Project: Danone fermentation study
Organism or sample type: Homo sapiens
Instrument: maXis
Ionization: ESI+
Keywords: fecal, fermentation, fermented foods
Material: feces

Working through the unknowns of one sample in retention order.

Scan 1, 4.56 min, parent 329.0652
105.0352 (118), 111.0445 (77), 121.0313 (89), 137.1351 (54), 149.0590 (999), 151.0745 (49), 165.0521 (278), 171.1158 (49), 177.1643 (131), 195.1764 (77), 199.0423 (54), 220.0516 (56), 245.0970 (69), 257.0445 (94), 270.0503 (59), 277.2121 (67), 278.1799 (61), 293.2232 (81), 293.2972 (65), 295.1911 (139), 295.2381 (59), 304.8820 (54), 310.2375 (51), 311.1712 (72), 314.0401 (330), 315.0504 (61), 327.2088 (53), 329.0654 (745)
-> Ion formula probably C17H13O7+. Likely class: Flavonoids. (p = 0.68).
Annotated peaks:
  m/z 111.0445 C6H7O2+
  m/z 149.0590 C9H9O2+
  m/z 257.0445 C14H9O5+ (C3H4O2 lost)
  m/z 315.0504 C16H11O7+ (CH2 lost)
  m/z 329.0654 C17H13O7+ precursor

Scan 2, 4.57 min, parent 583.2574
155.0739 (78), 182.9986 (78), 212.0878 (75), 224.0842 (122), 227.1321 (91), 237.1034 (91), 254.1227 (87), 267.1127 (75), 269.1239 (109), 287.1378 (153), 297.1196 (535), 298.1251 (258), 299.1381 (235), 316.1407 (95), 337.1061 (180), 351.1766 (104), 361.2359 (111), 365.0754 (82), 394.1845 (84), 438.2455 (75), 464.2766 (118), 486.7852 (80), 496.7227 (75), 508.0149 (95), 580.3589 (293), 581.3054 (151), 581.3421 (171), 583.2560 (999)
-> Ion formula probably C33H35N4O6+. A better scan would help confirm this. (p = 0.84).
Annotated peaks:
  m/z 155.0739 C11H9N+•
  m/z 212.0878 C5H14N3O6+
  m/z 224.0842 C15H12O2+•
  m/z 237.1034 C15H13N2O+
  m/z 267.1127 C16H15N2O2+
  m/z 269.1239 C11H17N4O4+
  m/z 287.1378 C16H19N2O3+
  m/z 297.1196 C12H17N4O5+
  m/z 299.1381 C17H19N2O3+
  m/z 316.1407 C17H20N2O4+•
  m/z 337.1061 C20H17O5+
  m/z 365.0754 C19H13N2O6+
  m/z 394.1845 C18H26N4O6+•
  m/z 583.2560 C33H35N4O6+ precursor

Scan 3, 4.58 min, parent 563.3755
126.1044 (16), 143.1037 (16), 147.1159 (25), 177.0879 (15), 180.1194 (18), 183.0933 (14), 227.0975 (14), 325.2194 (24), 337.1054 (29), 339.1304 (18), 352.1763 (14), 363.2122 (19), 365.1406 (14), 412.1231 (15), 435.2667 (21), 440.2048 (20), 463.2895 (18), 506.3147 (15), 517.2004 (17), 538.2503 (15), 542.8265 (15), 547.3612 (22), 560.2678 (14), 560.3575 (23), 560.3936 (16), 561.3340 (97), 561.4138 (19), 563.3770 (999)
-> Ion formula probably C27H56NaO10+. Another ion of the same compound would help confirm this.

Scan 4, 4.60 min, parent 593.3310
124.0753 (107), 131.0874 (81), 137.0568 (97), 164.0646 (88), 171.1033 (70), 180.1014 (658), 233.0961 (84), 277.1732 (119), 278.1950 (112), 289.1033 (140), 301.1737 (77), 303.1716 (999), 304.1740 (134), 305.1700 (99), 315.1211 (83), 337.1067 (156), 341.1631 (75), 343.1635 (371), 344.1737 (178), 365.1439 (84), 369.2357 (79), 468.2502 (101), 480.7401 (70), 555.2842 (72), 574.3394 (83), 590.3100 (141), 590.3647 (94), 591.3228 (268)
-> Ion formula probably C33H45N4O6+. (p = 0.56).
Structure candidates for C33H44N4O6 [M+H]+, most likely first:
  Urobilinogen, CCC1=C(C)C(Cc2[nH]c(Cc3[nH]c(CC4NC(=O)C(C)=C4CC)c(C)c3CCC(=O)O)c(CCC(=O)O)c2C)NC1=O (47%)
  other (53%)
Annotated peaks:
  m/z 124.0753 C7H10NO+
  m/z 180.1014 C10H14NO2+
  m/z 233.0961 C17H13O+
  m/z 303.1716 C17H23N2O3+
  m/z 305.1700 C13H25N2O6+
  m/z 337.1067 C20H17O5+
  m/z 344.1737 C19H24N2O4+•
  m/z 365.1439 C16H21N4O6+
  m/z 468.2502 C26H34N3O5+

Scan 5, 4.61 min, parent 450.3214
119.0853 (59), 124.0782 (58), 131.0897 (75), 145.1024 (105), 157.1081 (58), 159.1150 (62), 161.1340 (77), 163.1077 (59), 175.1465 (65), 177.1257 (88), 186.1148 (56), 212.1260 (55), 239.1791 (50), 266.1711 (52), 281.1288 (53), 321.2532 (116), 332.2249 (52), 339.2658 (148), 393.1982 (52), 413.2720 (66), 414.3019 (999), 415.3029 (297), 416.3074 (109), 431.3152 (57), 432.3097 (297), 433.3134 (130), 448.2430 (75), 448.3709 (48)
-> C26H44NO5+; most likely C26H43NO5 as [M+H]+. No structure assigned. Likely class: Steroids and steroid derivatives. (p = 0.90).
Structure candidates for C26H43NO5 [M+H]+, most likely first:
  glycodeoxycholic acid, CC(CCC(=O)NCC(=O)O)C1CCC2C3CCC4CC(O)CCC4(C)C3CC(O)C12C (30%)
  Glycohyodeoxycholic acid, CC(CCC(=O)NCC(=O)O)C1CCC2C3CC(O)C4CC(O)CCC4(C)C3CCC12C (8%)
  other (62%)
Annotated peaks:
  m/z 119.0853 C9H11+
  m/z 239.1791 C18H23+
  m/z 414.3019 C26H40NO3+ (2 H2O lost)
  m/z 432.3097 C26H42NO4+ (H2O lost)

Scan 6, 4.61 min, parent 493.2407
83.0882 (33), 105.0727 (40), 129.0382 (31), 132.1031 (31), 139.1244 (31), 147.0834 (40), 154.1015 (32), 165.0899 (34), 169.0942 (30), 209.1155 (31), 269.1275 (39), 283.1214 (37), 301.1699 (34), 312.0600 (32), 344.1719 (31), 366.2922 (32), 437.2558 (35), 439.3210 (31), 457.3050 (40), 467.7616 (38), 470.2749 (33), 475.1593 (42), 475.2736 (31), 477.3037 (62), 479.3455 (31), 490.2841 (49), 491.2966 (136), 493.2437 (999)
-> Ion formula probably C24H38NaO9+. Another ion of the same compound would help confirm this.

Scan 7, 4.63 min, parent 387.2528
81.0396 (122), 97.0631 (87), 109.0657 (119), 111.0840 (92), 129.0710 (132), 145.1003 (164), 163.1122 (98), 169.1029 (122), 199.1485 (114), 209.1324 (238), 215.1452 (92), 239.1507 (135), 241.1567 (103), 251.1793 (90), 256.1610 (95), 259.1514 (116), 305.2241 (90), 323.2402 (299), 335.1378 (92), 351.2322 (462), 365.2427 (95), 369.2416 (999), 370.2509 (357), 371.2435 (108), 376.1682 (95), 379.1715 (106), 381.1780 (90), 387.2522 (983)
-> C24H35O4+; most likely C24H34O4 as [M+H]+. No structure assigned. (p = 0.77).
Structure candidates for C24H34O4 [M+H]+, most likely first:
  3alpha-Hydroxy-12-oxo-5beta-chola-7,9(11)-dien-24-oic Acid, CC(CCC(=O)O)C1CCC2C3=CCC4CC(O)CCC4(C)C3=CC(=O)C21C (5%)
  7,12-Dioxochol-5-en-24-oic Acid, CC(CCC(=O)O)C1CCC2C3C(=O)C=C4CCCCC4(C)C3CC(=O)C12C (4%)
  3,12-Dioxochol-4-en-24-oic Acid, CC(CCC(=O)O)C1CCC2C3CCC4=CC(=O)CCC4(C)C3CC(=O)C12C (3%)
  other (88%)
Annotated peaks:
  m/z 109.0657 C7H9O+
  m/z 145.1003 C11H13+
  m/z 163.1122 C11H15O+
  m/z 199.1485 C15H19+
  m/z 209.1324 C16H17+
  m/z 251.1793 C19H23+
  m/z 351.2322 C24H31O2+ (2 H2O lost)
  m/z 369.2416 C24H33O3+ (H2O lost)
  m/z 370.2509 C24H34O3+•
  m/z 387.2522 C24H35O4+ precursor

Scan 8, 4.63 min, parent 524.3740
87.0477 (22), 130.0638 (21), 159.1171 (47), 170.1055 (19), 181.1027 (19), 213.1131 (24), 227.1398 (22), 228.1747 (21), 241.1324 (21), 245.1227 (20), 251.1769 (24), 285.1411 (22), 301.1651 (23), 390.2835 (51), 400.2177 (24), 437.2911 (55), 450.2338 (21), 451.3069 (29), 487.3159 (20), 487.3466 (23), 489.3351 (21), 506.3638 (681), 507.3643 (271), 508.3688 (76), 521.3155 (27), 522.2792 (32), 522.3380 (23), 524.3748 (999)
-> Ion formula probably C33H50NO4+. A better scan would help confirm this. (p = 0.74).
Annotated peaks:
  m/z 159.1171 C12H15+
  m/z 506.3638 C33H48NO3+ (H2O lost)
  m/z 524.3748 C33H50NO4+ precursor

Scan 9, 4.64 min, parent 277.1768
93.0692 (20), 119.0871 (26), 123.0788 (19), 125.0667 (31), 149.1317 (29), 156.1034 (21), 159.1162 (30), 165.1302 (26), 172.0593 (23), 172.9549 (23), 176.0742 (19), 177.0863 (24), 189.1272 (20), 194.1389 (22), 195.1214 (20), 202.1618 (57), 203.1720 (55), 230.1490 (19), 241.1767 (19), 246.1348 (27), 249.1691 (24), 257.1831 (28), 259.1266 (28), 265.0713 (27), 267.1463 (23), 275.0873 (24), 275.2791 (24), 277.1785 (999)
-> Ion formula probably C15H26NaO3+. A better scan would help confirm this.

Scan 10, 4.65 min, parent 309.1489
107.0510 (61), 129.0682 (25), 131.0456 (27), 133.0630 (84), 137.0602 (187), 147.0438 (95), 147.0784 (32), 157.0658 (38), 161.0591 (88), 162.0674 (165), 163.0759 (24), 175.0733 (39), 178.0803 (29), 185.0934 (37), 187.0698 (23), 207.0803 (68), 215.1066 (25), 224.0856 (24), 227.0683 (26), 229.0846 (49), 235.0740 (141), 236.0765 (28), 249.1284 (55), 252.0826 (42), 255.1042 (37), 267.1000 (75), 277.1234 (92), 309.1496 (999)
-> Ion formula C20H21O3+; adduct and structure open. A better scan would help confirm this.

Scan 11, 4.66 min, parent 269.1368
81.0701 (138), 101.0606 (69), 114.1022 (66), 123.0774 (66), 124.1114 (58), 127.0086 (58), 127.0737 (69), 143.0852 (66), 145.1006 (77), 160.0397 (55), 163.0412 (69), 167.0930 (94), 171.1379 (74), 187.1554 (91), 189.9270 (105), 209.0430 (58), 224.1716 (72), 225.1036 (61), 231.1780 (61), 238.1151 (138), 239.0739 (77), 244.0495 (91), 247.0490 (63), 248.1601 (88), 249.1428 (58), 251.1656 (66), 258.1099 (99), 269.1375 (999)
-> Ion formula probably C12H22NaO5+. Another ion of the same compound would help confirm this.

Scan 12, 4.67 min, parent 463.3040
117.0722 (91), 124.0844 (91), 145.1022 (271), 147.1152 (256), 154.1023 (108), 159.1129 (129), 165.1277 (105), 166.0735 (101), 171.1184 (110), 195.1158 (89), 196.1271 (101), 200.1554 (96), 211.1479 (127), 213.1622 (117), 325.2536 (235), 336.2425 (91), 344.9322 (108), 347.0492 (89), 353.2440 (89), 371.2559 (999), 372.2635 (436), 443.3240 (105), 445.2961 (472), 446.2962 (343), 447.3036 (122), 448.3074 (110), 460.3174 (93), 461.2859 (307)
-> Ion formula C27H43O6+; adduct and structure open. A better scan would help confirm this.

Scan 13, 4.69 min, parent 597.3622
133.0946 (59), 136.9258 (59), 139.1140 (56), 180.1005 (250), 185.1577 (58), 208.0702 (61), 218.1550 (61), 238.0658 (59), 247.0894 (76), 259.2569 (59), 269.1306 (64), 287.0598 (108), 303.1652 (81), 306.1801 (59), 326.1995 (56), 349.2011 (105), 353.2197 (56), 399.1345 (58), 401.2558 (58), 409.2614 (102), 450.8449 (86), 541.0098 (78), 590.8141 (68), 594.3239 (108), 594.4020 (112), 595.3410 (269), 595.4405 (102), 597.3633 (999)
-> Ion formula probably C33H49N4O6+. A better scan would help confirm this.

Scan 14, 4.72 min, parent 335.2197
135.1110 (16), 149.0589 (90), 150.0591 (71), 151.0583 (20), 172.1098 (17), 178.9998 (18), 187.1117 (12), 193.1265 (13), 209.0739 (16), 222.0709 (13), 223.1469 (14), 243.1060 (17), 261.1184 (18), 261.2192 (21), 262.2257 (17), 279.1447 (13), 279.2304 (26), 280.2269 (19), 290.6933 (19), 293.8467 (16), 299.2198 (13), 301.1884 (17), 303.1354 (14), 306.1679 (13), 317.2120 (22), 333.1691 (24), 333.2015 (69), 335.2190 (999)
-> Ion formula probably C18H32NaO4+.

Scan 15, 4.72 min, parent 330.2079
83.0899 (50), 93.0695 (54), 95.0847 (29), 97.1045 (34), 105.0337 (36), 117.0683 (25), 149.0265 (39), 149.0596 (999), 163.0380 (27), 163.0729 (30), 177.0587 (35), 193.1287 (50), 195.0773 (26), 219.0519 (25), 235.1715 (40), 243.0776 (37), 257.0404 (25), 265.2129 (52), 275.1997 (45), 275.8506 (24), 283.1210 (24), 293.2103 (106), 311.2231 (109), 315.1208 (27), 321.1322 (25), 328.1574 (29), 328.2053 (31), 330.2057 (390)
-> Ion formula C20H28NO3+; adduct and structure open. A better scan would help confirm this. (p = 0.95).
Annotated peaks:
  m/z 93.0695 C7H9+
  m/z 149.0596 C9H9O2+
  m/z 275.1997 C18H27O2+ (C2HNO lost)
  m/z 330.2057 C20H28NO3+ precursor

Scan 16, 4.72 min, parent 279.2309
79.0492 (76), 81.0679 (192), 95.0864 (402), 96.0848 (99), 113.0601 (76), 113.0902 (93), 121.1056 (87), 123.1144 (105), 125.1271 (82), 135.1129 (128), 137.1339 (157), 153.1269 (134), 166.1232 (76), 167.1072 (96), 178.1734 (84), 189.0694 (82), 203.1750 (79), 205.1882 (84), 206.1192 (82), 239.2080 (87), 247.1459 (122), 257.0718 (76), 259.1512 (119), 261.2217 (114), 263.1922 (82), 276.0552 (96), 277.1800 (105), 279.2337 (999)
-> Ion formula probably C18H31O2+.

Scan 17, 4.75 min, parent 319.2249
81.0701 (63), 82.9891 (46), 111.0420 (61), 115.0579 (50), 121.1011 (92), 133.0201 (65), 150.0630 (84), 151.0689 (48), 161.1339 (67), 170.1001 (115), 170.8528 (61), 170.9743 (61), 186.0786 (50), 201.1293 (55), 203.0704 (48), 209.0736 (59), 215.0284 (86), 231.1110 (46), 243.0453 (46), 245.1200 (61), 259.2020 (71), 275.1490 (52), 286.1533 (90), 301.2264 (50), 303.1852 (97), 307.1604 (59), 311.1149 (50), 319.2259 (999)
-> Ion formula probably C20H31O3+. A better scan would help confirm this.

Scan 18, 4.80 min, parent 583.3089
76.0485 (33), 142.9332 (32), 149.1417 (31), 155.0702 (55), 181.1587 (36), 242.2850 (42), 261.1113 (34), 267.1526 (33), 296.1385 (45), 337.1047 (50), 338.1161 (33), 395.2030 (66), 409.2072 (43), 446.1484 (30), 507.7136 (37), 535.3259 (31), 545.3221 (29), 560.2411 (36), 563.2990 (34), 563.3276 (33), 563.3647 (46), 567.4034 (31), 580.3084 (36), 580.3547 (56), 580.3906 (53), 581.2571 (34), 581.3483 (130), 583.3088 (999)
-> Ion formula probably C28H48NaO11+. Another ion of the same compound would help confirm this.

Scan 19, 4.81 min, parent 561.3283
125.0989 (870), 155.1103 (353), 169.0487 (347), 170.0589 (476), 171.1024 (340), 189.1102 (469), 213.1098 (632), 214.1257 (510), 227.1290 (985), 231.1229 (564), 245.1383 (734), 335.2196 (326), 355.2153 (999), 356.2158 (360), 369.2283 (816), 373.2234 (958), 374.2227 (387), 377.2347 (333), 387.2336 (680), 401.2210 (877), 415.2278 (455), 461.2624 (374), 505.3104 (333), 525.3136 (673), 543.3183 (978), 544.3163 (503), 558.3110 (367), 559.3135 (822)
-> Losses from the precursor: H2O to 543.3183. Small ions: 171.1024 C9H15O3+. Ranked ion formulas (unconfirmed): C29H45N4O7+ (81% of fragment height). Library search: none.
